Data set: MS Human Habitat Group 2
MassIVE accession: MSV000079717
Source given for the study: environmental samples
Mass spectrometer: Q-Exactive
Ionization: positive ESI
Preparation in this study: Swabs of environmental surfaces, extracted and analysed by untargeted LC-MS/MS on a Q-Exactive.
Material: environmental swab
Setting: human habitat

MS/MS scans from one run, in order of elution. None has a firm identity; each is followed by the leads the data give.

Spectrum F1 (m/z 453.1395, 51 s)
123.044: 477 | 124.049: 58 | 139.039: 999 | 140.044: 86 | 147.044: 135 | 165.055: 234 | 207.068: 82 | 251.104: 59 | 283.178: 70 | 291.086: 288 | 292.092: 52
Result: Tentatively Catechin 7-O-glucopyranoside, OCC1OC(Oc2cc(O)c3c(c2)OC(c2ccc(O)c(O)c2)C(O)C3)C(O)C(O)C1O or a related isomer (C21H24O11, [M+H]+). Class: Flavonoids.
Peak formulas, by exact mass: 123.044 C7H7O2+; 139.039 C7H7O3+; 147.044 C9H7O2+; 165.055 C9H9O3+
Possible structures for C21H24O11 [M+H]+ (probability): Catechin 7-O-glucopyranoside, OCC1OC(Oc2cc(O)c3c(c2)OC(c2ccc(O)c(O)c2)C(O)C3)C(O)C(O)C1O (50%); Catechin-5-O-glucoside, OCC1OC(Oc2cc(O)cc3c2CC(O)C(c2ccc(O)c(O)c2)O3)C(O)C(O)C1O (17%); Catechin 4'-O-glucopyranoside, OCC1OC(Oc2ccc(C3Oc4cc(O)cc(O)c4CC3O)cc2O)C(O)C(O)C1O (7%); Catechin 3'-glucoside, OCC1OC(Oc2cc(C3Oc4cc(O)cc(O)c4CC3O)ccc2O)C(O)C(O)C1O (5%); something else (21%)

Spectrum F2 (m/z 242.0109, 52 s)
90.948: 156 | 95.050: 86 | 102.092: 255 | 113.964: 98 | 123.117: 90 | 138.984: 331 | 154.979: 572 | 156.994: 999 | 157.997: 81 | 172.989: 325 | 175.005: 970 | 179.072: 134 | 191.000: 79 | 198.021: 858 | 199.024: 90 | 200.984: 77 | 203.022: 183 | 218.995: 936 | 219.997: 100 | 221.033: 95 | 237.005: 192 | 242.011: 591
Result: Likely iron adduct ion: FeC8H12NO4+.

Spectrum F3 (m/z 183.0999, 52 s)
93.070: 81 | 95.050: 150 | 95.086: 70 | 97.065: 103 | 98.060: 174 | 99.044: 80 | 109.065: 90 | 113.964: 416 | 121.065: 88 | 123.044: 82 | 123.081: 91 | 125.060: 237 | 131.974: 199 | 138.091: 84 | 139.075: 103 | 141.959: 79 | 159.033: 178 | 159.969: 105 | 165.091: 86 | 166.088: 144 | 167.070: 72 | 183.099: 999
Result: Losses from the precursor: H2O to 165.091. Small ions: 138.091 C8H12NO+, 125.060 C7H9O2+, 123.081 C8H11O+, 123.044 C7H7O2+, 121.065 C8H9O+, 109.065 C7H9O+, 99.044 C5H7O2+. Formula: undetermined. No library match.

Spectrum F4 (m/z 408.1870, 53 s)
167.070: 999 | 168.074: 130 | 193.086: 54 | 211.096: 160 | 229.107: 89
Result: Tentatively COc1cc(CC(O)CO)cc(OC)c1OC1OC(CO)C(O)C(O)C1O or a related isomer (C17H26O10, [M+NH4]+).
Peak formulas, by exact mass: 167.070 C9H11O3+; 193.086 C11H13O3+; 211.096 C11H15O4+ (loss of C6H15NO6); 229.107 C11H17O5+ (loss of C6H13NO5)
Possible structures for C17H26O10 [M+NH4]+ (probability): COc1cc(CC(O)CO)cc(OC)c1OC1OC(CO)C(O)C(O)C1O (53%); Todatriol glucoside, COc1cc(CC(O)COC2OC(CO)C(O)C(O)C2O)cc(O)c1OC (10%); COc1cc(CC(O)COC2OC(CO)C(O)C(O)C2O)cc(OC)c1O (6%); something else (31%)

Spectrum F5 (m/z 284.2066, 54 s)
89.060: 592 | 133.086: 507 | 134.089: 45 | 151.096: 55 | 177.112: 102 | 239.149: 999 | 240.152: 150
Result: [M+NH4]+ of C12H26O6; best candidate, uncertain: 3,6,9,12,15-Pentaoxaheptadecan-1-ol, CCOCCOCCOCCOCCOCCO. Class: Organooxygen compounds.
Peak formulas, by exact mass: 89.060 C4H9O2+ (loss of C8H21NO4); 133.086 C6H13O3+ (loss of C6H17NO3); 151.096 C6H15O4+ (loss of C6H15NO2); 239.149 C10H23O6+ (loss of C2H7N)
Possible structures for C12H26O6 [M+NH4]+ (probability): 3,6,9,12,15-Pentaoxaheptadecan-1-ol, CCOCCOCCOCCOCCOCCO (55%); something else (45%)

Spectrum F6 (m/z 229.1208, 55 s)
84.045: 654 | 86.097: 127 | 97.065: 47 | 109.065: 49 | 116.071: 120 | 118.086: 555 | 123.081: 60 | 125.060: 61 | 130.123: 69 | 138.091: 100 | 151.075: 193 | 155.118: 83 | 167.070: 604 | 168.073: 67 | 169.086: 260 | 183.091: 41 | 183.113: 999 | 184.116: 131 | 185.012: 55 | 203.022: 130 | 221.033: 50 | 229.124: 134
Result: Losses from the precursor: C6H6 to 151.075. Small ions: 125.060 C7H9O2+, 123.081 C8H11O+, 86.097 C5H12N+, 84.045 C4H6NO+. Often a marker: 84.045 (glutamate or glutamine fragment); isomers are possible. Formula: undetermined. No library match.

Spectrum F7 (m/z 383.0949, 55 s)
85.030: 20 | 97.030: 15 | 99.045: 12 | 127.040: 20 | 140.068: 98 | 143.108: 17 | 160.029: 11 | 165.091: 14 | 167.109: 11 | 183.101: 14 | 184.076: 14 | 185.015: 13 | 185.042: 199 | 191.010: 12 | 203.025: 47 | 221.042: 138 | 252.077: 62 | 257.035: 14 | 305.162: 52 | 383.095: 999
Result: [M+Na]+ of C15H20O10; probably COc1cc(C(=O)OC2OC(CO)C(O)C(O)C2O)cc(O)c1OC or a near isomer.
Peak formulas, by exact mass: 127.040 C6H7O3+; 143.108 C8H15O2+; 165.091 C10H13O2+; 183.101 C10H15O3+ (loss of C5H5NaO7); 185.042 C6H10NaO5+ (loss of C9H10O5); 221.042 C9H10NaO5+ (loss of C6H10O5); 383.095 C15H20NaO10+ precursor
Possible structures for C15H20O10 [M+Na]+ (probability): Benzoic acid + 1O, 2MeO, O-Hex, COc1cc(C(=O)OC2OC(CO)C(O)C(O)C2O)cc(OC)c1O (11%); Glucosyringic acid, COc1cc(C(=O)O)cc(OC)c1OC1OC(CO)C(O)C(O)C1O (10%); COc1cc(C(=O)OC2OC(CO)C(O)C(O)C2O)cc(O)c1OC (6%); something else (73%)

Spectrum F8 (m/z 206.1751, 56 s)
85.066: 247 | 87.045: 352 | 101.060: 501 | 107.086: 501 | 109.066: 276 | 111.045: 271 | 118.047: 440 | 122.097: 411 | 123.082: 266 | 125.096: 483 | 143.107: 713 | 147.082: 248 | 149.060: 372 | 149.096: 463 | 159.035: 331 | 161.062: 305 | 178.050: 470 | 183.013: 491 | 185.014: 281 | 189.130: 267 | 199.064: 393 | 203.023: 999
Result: Ion formula probably C10H24NO3+. Much of the strong signal is not assigned to this ion.

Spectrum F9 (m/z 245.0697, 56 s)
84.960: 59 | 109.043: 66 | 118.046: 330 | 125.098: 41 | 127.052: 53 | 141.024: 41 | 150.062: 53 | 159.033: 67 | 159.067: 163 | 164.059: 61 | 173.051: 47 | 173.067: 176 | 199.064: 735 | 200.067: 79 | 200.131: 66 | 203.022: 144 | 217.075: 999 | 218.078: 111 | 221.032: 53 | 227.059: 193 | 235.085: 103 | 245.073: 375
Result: Reads as metal adduct ion. This scan alone may not settle the call.

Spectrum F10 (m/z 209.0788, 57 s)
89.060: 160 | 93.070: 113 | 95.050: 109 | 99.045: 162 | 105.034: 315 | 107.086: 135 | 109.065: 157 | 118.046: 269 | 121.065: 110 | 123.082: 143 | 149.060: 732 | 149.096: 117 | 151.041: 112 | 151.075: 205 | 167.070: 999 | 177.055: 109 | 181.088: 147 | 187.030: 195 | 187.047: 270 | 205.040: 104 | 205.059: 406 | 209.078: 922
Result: C9H14NaO4+; most likely C9H14O4 as [M+Na]+. No structure assigned. This ion alone may not settle the call.
Peak formulas, by exact mass: 89.060 C4H9O2+ (loss of C5H5NaO2); 93.070 C7H9+ (loss of C2H5NaO4); 95.050 C6H7O+ (loss of C3H7NaO3); 105.034 C7H5O+ (loss of C2H9NaO3); 107.086 C8H11+ (loss of CH3NaO4); 109.065 C7H9O+ (loss of C2H5NaO3); 121.065 C8H9O+ (loss of CH5NaO3); 149.060 C9H9O2+ (loss of H5NaO2); 151.075 C9H11O2+ (loss of H3NaO2); 167.070 C9H11O3+ (loss of H3NaO); 209.078 C9H14NaO4+ precursor

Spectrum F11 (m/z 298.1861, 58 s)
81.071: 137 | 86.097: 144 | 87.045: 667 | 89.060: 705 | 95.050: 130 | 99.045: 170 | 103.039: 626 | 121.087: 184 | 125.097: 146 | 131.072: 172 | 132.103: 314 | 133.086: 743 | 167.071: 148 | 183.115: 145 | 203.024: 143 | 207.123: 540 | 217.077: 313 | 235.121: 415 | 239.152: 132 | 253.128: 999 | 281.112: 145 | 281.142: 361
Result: Ion formula probably C12H28NO7+.
Peak formulas, by exact mass: 81.071 C6H9+; 87.045 C4H7O2+; 89.060 C4H9O2+; 99.045 C5H7O2+ (loss of C7H21NO5); 103.039 C4H7O3+ (loss of C8H21NO4); 121.087 C5H13O3+ (loss of C7H15NO4); 125.097 C8H13O+ (loss of C4H15NO6); 133.086 C6H13O3+ (loss of C6H15NO4); 167.071 C9H11O3+ (loss of C3H17NO4); 207.123 C9H19O5+ (loss of C3H9NO2); 253.128 C10H21O7+ (loss of C2H7N)

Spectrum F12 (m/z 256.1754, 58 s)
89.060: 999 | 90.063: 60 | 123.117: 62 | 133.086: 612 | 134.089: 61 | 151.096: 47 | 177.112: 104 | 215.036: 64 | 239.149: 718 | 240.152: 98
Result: Likely pentaethylene glycol, OCCOCCOCCOCCOCCO (C10H22O6, [M+NH4]+). Class: Organooxygen compounds.
Peak formulas, by exact mass: 89.060 C4H9O2+ (loss of C6H17NO4); 123.117 C9H15+ (loss of CH11NO6); 133.086 C6H13O3+ (loss of C4H13NO3); 151.096 C6H15O4+ (loss of C4H11NO2); 177.112 C8H17O4+ (loss of C2H9NO2); 239.149 C10H23O6+ (loss of NH3)
Possible structures for C10H22O6 [M+NH4]+ (probability): pentaethylene glycol, OCCOCCOCCOCCOCCO (89%); something else (11%)

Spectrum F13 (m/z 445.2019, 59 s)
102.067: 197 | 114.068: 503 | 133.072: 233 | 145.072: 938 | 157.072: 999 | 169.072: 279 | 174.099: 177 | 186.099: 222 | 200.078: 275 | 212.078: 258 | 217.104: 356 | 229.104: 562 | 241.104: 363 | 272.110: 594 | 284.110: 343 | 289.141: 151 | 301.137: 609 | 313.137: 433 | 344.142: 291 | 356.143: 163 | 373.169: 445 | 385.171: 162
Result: Small ions: 169.072 C6H9N4O2+, 102.067 C3H8N3O+. Formula: undetermined. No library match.

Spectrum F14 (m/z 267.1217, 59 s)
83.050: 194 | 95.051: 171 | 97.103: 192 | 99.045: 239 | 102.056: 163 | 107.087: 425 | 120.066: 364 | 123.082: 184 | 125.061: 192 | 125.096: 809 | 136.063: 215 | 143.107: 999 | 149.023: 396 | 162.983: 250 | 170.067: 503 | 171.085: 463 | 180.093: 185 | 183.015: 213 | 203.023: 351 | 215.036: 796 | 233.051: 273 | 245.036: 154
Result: Small ions: 149.023 C8H5O3+, 143.107 C8H15O2+, 125.096 C8H13O+, 120.066 C4H10NO3+. Often a marker: 149.023 (phthalate); isomers are possible. Formula: undetermined. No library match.

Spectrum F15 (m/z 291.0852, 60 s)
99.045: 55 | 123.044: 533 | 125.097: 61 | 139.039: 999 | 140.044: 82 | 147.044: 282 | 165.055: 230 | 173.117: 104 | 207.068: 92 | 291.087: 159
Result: C15H15O6+; most likely C15H14O6 as [M+H]+. No structure assigned. This scan alone may not settle the call.
Peak formulas, by exact mass: 123.044 C7H7O2+ (loss of C8H8O4); 139.039 C7H7O3+ (loss of C8H8O3); 147.044 C9H7O2+ (loss of C6H8O4); 165.055 C9H9O3+ (loss of C6H6O3); 291.087 C15H15O6+ precursor
Possible structures for C15H14O6 [M+H]+ (probability): epicatechin, Oc1cc(O)c2c(c1)OC(c1ccc(O)c(O)c1)C(O)C2 (31%); Oc1cc(O)c(CC2OC2c2ccc(O)c(O)c2)c(O)c1 (4%); something else (65%)

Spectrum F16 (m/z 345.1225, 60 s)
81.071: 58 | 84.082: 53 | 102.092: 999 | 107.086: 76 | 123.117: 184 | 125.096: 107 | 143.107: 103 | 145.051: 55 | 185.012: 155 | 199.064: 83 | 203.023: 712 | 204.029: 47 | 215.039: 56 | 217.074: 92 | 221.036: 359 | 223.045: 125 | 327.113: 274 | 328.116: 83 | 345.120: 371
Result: Likely calcium adduct ion: CaC11H28NO6Cl+.

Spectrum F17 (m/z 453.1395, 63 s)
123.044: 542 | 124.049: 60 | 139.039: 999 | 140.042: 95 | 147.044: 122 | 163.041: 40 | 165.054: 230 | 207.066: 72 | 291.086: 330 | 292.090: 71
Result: Tentatively Catechin 7-O-glucopyranoside, OCC1OC(Oc2cc(O)c3c(c2)OC(c2ccc(O)c(O)c2)C(O)C3)C(O)C(O)C1O or a related isomer (C21H24O11, [M+H]+). Class: Flavonoids.
Peak formulas, by exact mass: 123.044 C7H7O2+; 139.039 C7H7O3+; 147.044 C9H7O2+; 165.054 C9H9O3+; 207.066 C11H11O4+; 291.086 C15H15O6+ (loss of C6H10O5)
Possible structures for C21H24O11 [M+H]+ (probability): Catechin 7-O-glucopyranoside, OCC1OC(Oc2cc(O)c3c(c2)OC(c2ccc(O)c(O)c2)C(O)C3)C(O)C(O)C1O (50%); Catechin-5-O-glucoside, OCC1OC(Oc2cc(O)cc3c2CC(O)C(c2ccc(O)c(O)c2)O3)C(O)C(O)C1O (17%); Catechin 4'-O-glucopyranoside, OCC1OC(Oc2ccc(C3Oc4cc(O)cc(O)c4CC3O)cc2O)C(O)C(O)C1O (7%); Catechin 3'-glucoside, OCC1OC(Oc2cc(C3Oc4cc(O)cc(O)c4CC3O)ccc2O)C(O)C(O)C1O (5%); something else (21%)

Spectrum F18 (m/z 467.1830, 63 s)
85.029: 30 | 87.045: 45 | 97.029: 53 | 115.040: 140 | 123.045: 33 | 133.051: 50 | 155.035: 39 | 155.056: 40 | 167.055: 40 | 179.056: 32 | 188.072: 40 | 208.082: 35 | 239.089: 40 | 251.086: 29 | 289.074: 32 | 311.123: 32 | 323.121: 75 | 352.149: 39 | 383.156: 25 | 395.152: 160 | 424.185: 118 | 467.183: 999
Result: Small ions: 133.051 C6H5N4+. Formula: undetermined. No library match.

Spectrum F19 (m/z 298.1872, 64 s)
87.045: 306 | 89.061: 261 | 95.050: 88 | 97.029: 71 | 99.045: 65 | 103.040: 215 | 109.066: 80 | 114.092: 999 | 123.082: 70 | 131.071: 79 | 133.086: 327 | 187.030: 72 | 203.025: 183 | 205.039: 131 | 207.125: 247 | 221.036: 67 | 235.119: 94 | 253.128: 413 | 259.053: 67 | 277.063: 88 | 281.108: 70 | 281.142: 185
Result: Losses from the precursor: C3H9NO2 to 207.125. Small ions: 133.086 C6H13O3+, 87.045 C4H7O2+. Often a marker: 133.086 (polyethylene glycol unit); isomers are possible. Formula: undetermined. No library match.

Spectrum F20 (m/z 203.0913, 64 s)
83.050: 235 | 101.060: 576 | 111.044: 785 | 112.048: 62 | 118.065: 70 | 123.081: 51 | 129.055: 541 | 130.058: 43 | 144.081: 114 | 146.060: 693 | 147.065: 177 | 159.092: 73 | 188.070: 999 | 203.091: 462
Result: Ion formula probably C9H15O5+.
Peak formulas, by exact mass: 83.050 C5H7O+ (loss of C4H8O4); 101.060 C5H9O2+ (loss of C4H6O3); 111.044 C6H7O2+ (loss of C3H8O3); 123.081 C8H11O+ (loss of CH4O4); 129.055 C6H9O3+ (loss of C3H6O2); 203.091 C9H15O5+ precursor

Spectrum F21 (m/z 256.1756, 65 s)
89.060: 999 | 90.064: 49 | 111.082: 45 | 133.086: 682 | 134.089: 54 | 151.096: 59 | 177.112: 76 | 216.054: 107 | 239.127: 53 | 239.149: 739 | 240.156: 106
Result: Likely pentaethylene glycol, OCCOCCOCCOCCOCCO (C10H22O6, [M+NH4]+).
Peak formulas, by exact mass: 89.060 C4H9O2+ (loss of C6H17NO4); 133.086 C6H13O3+ (loss of C4H13NO3); 151.096 C6H15O4+ (loss of C4H11NO2); 177.112 C8H17O4+ (loss of C2H9NO2); 239.149 C10H23O6+ (loss of NH3)
Possible structures for C10H22O6 [M+NH4]+ (probability): pentaethylene glycol, OCCOCCOCCOCCOCCO (88%); something else (12%)

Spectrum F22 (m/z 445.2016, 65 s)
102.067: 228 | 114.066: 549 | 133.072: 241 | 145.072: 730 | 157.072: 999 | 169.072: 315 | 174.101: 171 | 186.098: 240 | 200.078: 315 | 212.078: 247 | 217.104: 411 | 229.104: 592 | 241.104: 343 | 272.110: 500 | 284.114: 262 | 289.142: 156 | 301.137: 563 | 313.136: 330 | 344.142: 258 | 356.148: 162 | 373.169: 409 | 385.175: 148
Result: Small ions: 169.072 C6H9N4O2+, 114.066 C4H8N3O+, 102.067 C3H8N3O+. Formula: undetermined. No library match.
